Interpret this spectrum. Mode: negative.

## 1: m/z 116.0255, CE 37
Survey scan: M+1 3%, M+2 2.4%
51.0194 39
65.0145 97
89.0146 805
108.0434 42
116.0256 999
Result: Likely formula C6H3N3 ([M-H]-, ion C6H2N3-). Confidence 0.88. RT 8.9 min.

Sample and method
Source: Mus musculus
Acquired on: Thermo Q Exactive Plus Orbitrap
Preparation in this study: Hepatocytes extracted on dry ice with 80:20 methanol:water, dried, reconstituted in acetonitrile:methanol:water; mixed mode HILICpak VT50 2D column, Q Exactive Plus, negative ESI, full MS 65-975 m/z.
Sample: material: primary hepatocytes; time: 60 min after glutamine; genotype: GLS2 knockout; treatment: 5 mM glutamine resupply after glutamine-free medium; chromatography: Other; HILICpak VT50 2D column (150 mm x 2.0 mm, 5 µm particle size, Shodex, Japan)
Data set: GLS2KO vs WT mouse hepatocytes
Accession: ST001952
